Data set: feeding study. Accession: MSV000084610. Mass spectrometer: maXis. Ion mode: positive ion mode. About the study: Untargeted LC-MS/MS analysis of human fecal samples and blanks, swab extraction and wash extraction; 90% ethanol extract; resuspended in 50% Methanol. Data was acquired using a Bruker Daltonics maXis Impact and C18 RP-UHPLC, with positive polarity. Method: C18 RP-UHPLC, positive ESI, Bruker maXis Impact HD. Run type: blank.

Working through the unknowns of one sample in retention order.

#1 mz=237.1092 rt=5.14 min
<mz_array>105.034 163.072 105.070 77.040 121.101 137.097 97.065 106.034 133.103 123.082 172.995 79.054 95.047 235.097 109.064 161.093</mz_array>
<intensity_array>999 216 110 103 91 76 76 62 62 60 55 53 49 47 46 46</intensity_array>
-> No formula scored well. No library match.

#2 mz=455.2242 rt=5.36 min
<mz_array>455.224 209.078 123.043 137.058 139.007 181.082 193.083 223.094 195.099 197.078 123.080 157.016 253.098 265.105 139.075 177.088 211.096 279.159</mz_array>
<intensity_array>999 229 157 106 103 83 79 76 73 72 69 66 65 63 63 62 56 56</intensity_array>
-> Tentative composition C21H36NaO9+.
Peak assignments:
139.075: C8H11O2+
211.096: C11H15O4+
223.094: C10H16NaO4+
265.105: C12H18NaO5+
455.224: C21H36NaO9+ (precursor)

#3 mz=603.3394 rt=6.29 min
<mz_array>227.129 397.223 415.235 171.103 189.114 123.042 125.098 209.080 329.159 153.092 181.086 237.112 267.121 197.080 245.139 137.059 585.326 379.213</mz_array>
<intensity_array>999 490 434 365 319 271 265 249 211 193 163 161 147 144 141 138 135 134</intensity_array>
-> Tentative composition C30H51O12+.
Peak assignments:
125.098: C8H13O+
153.092: C9H13O2+
171.103: C9H15O3+
189.114: C9H17O4+
227.129: C12H19O4+
245.139: C12H21O5+
329.159: C16H25O7+
379.213: C21H31O6+
397.223: C21H33O7+
415.235: C21H35O8+
585.326: C30H49O11+ (loss of H2O)

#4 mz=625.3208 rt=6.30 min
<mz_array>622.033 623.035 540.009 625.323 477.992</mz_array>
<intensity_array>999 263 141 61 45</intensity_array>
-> Tentative composition C30H50NaO12+. This ion alone may not settle the call. Much of the strong signal is not assigned to this ion.

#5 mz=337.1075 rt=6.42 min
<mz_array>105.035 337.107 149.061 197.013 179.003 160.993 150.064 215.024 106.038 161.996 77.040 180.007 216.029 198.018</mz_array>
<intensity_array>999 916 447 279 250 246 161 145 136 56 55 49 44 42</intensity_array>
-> Likely Diethylene glycol dibenzoate, O=C(OCCOCCOC(=O)c1ccccc1)c1ccccc1 (C18H18O5, [M+Na]+). Class: Benzene and substituted derivatives. Confidence 0.88.
Possible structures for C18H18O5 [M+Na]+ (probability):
Diethylene glycol dibenzoate, O=C(OCCOCCOC(=O)c1ccccc1)c1ccccc1 88%
none of these 12%
Peak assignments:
77.040: C6H5+ phenyl
105.035: C7H5O+ benzoyl
149.061: C9H9O2+ (piece *CCOC(=O)c1ccccc1)
337.107: C18H18NaO5+ (precursor)

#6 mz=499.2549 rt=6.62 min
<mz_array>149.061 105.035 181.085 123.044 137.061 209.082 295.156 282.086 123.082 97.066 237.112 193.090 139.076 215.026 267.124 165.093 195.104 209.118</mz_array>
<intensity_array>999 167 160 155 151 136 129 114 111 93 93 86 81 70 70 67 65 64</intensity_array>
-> Fragments with one fitting formula: 97.066 C6H9O+. No formula scored well. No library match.

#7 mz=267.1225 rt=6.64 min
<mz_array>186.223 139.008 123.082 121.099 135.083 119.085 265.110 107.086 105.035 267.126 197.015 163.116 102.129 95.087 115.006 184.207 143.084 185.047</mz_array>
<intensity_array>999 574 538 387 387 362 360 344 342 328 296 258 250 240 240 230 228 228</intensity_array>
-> Fragments with one fitting formula: 107.086 C8H11+, 102.129 C6H16N+, 95.087 C7H11+. No formula scored well. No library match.

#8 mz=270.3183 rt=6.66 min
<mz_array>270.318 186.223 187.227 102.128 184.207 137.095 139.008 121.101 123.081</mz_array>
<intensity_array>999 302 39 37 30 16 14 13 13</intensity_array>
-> Composition C18H40N+; not identified further. Class: Organonitrogen compounds. A better scan would help confirm this. Confidence 0.95.
Peak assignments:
102.128: C6H16N+
184.207: C12H26N+ (loss of C6H14)
186.223: C12H28N+ (loss of C6H12)
270.318: C18H40N+ (precursor)

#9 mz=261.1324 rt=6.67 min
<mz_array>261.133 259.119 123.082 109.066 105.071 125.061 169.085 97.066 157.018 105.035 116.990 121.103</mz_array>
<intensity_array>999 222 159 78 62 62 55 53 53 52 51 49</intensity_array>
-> Candidate ion formulas, none certain: C12H21O6+, score 0.58. If right, neutral C12H20O6, [M+H]+. If C12H21O6+: peaks explained: 169.085 C9H13O3+, 125.061 C7H9O2+, 121.103 C9H13+, 109.066 C7H9O+, 105.071 C8H9+, 97.066 C6H9O+. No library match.

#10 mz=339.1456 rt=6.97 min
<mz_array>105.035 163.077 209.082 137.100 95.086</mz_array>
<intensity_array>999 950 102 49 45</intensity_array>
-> Candidate ion formulas, none certain: C14H27O7S+, score 0.10. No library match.

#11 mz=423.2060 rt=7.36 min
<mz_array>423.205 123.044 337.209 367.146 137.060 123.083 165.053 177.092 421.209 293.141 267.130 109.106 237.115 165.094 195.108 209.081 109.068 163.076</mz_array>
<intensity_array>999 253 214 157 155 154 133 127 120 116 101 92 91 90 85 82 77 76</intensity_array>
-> Mass differences fit C4H8 to 367.146. No formula scored well. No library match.

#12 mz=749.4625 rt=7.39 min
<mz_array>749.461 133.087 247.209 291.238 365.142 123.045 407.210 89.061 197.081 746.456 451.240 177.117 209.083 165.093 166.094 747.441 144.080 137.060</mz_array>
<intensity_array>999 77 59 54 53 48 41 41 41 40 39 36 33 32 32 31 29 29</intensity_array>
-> Fragments with one fitting formula: 89.061 C4H9O2+. Commonly read as 89.061 (polyethylene glycol unit), though other structures fit. No formula scored well. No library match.

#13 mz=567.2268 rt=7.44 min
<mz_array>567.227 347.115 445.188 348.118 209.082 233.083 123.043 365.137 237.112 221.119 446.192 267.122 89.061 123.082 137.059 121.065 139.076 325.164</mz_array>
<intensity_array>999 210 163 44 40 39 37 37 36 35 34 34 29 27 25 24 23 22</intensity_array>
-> Fragments with one fitting formula: 89.061 C4H9O2+. No formula scored well. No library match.

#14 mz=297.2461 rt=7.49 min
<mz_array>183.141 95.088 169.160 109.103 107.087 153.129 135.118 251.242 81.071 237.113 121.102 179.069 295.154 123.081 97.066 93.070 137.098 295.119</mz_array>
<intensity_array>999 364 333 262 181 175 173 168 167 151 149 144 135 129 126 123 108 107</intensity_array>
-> Mass differences fit CH2O2 to 251.242. Fragments with one fitting formula: 135.118 C10H15+, 121.102 C9H13+, 107.087 C8H11+, 93.070 C7H9+, 81.071 C6H9+. No formula scored well. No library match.

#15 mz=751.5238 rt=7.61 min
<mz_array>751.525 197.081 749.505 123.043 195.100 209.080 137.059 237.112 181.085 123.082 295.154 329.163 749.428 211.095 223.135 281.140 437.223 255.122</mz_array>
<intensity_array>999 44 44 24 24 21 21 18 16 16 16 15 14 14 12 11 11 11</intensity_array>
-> Tentative composition C37H76NaO13+. This ion alone may not settle the call. Confidence 0.53.
Peak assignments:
223.135: C13H19O3+
281.140: C15H21O5+
329.163: C16H25O7+
751.525: C37H76NaO13+ (precursor)

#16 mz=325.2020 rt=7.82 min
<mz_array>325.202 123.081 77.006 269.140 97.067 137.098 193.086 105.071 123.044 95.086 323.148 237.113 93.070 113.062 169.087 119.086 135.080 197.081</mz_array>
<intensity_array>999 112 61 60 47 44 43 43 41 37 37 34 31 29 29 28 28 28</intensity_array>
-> Tentative composition C18H29O5+. A better scan would help confirm this. Confidence 0.75.
Peak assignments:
93.070: C7H9+
95.086: C7H11+
97.067: C6H9O+
105.071: C8H9+
119.086: C9H11+
135.080: C9H11O+
169.087: C9H13O3+
269.140: C14H21O5+ (loss of C4H8)
325.202: C18H29O5+ (precursor)

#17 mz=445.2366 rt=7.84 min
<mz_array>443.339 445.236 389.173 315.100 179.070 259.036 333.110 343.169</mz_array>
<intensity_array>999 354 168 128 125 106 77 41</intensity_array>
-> Tentative composition C20H39NaO7P+. A better scan would help confirm this.

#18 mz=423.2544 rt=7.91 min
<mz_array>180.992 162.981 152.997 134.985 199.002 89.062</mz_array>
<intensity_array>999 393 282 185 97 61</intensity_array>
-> Likely formula C20H39O7P ([M+H]+, ion C20H40O7P+). A better scan would help confirm this. Confidence 0.75.
Possible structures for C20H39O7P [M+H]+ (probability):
dibutyl 2-dibutoxyphosphorylbutanedioate, CCCCOC(=O)CC(C(=O)OCCCC)P(=O)(OCCCC)OCCCC 45%
none of these 55%
Peak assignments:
134.985: C3H4O4P+
162.981: C4H4O5P+
180.992: C4H6O6P+

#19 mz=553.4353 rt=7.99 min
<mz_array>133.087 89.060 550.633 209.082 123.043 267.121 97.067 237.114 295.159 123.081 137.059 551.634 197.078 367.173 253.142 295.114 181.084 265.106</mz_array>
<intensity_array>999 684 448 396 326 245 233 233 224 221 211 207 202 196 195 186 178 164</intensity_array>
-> Fragments with one fitting formula: 89.060 C4H9O2+. Commonly read as 89.060 (polyethylene glycol unit), though other structures fit. No formula scored well. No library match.

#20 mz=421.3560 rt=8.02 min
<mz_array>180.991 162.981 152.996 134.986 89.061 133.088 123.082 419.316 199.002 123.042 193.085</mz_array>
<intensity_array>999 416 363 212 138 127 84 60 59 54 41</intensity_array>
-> Tentative composition C23H49O6+. Much of the strong signal is not assigned to this ion.

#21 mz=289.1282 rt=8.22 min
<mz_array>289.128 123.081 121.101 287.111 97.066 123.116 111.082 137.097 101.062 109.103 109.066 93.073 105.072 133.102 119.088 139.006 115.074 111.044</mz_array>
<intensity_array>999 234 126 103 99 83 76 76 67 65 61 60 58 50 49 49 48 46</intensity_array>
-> Mass differences fit C6H12O6 to 109.066. Fragments with one fitting formula: 121.101 C9H13+, 109.103 C8H13+. Candidate ion formulas, none certain: C17H21O2S+, score 0.09. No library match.

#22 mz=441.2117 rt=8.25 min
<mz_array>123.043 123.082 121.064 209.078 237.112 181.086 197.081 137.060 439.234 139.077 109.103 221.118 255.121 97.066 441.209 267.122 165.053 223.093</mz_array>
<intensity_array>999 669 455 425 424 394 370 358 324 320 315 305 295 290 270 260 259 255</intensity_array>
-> Fragments with one fitting formula: 109.103 C8H13+, 97.066 C6H9O+. No formula scored well. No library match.

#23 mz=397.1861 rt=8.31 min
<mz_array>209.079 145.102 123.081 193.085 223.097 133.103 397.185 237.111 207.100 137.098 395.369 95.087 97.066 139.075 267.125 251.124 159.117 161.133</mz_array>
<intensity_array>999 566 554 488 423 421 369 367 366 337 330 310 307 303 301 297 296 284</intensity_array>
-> Tentative composition C18H30NaO8+. This spectrum alone may not be enough to confirm it. Confidence 0.59.
Peak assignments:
95.087: C7H11+
97.066: C6H9O+
133.103: C10H13+
137.098: C9H13O+
139.075: C8H11O2+
145.102: C11H13+
159.117: C12H15+
161.133: C12H17+
223.097: C12H15O4+
251.124: C12H20NaO4+
397.185: C18H30NaO8+ (precursor)

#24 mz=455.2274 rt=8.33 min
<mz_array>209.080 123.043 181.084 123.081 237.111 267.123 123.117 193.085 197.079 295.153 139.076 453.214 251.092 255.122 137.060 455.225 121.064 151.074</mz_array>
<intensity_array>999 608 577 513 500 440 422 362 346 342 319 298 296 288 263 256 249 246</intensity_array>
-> Likely formula C21H36O9 ([M+Na]+, ion C21H36NaO9+). A better scan would help confirm this. Confidence 0.78.
Peak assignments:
123.117: C9H15+
139.076: C8H11O2+
455.225: C21H36NaO9+ (precursor)

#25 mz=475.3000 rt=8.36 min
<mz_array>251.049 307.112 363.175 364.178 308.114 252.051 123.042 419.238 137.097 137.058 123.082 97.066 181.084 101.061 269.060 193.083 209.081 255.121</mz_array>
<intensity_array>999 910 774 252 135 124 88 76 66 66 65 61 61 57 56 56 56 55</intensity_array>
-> Tentative composition C28H44O4P+. Class: Organic phosphoric acids and derivatives. Confidence 0.90.
Peak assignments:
97.066: C6H9O+
137.097: C9H13O+
307.112: C16H20O4P+
363.175: C20H28O4P+
419.238: C24H36O4P+ (loss of C4H8)
